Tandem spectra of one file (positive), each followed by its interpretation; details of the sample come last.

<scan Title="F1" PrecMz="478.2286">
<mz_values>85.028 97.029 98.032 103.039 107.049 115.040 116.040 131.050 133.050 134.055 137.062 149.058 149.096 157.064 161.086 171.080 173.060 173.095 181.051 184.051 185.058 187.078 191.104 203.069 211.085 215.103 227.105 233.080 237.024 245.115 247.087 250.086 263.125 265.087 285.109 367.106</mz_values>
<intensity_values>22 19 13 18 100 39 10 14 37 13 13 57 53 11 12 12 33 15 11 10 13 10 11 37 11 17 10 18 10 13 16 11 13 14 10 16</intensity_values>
<ion>"C4H5O2+" "C5H5O2+" "" "C4H7O3+" "C7H7O+" "C5H7O3+" "" "C9H7O+" "C5H9O4+" "" "" "" "C10H13O+" "C11H9O+" "" "C12H11O+" "C11H9O2+" "" "" "C12H8O2+•" "" "" "" "C12H11O3+" "C10H13NO4+•" "" "C15H15O2+" "C13H13O4+" "C7H9O9+" "" "" "C16H12NO2+" "" "" "" ""</ion>
</scan>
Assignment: Tentatively CC(CCc1ccc(O)cc1)OC1OC(COC2OCC(O)(CO)C2O)C(O)C(O)C1O or a related isomer (C21H32O11, [M+NH4]+). Elutes at 2.6 min.
Ranked candidates for C21H32O11 [M+NH4]+: CC(CCc1ccc(O)cc1)OC1OC(COC2OCC(O)(CO)C2O)C(O)C(O)C1O (0.55); CC(CCc1ccc(O)cc1)OC1OC(COC2OC(CO)C(O)C2O)C(O)C(O)C1O (0.10); CC(CCc1ccc(O)cc1)OC1OC(COC2OCC(O)C(O)C2O)C(O)C(O)C1O (0.03); something else (0.32)

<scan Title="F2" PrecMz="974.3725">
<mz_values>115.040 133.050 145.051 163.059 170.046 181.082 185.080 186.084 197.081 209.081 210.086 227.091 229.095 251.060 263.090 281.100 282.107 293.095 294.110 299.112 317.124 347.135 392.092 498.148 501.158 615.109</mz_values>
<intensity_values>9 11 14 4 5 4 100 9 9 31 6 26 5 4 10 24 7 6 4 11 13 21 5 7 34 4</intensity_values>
<ion>"" "C5H9O4+" "" "C6H11O5+" "" "" "C9H13O4+" "" "C10H13O4+" "C11H13O4+" "" "C11H15O5+" "" "" "C14H15O5+" "" "" "C22H13O+" "" "C14H19O7+" "C14H21O8+" "C15H23O9+" "C25H14NO4+" "" "C22H29O13+" "C14H31O26+"</ion>
</scan>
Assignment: Ion formula probably C40H64NO26+. Elutes at 2.3 min.

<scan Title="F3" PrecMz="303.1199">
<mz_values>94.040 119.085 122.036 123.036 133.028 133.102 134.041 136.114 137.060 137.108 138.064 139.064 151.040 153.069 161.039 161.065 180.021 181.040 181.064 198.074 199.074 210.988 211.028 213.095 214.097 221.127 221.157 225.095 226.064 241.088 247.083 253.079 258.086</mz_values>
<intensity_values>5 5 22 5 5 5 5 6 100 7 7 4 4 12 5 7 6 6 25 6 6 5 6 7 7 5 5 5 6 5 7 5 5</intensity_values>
<ion>"" "C9H11+ (C6H9NaO5 lost)" "C7H6O2+•" "" "C8H5O2+ (C7H15NaO3 lost)" "C10H13+ (C5H7NaO5 lost)" "" "" "C8H9O2+ (C7H11NaO3 lost)" "" "" "" "C8H7O3+ (C7H13NaO2 lost)" "C12H9+ (C3H11NaO5 lost)" "" "" "" "" "C13H9O+ (C2H11NaO4 lost)" "" "" "" "" "" "" "" "" "" "" "" "" "" ""</ion>
</scan>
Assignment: Ion C15H20NaO5+, likely [M+Na]+ of C15H20O5; structure open. Elutes at 2.1 min.

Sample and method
Organism or sample type: Homo sapiens
MS platform: maXis
This injection: time: lab visit; material: face skin swab; method: reverse phase C18, ESI positive, maXis Impact HD; extract: methanol 100%; side: Right; treatment: immunosuppressant therapy after organ transplant; clinical group: transplant recipients, chronic illness
Project: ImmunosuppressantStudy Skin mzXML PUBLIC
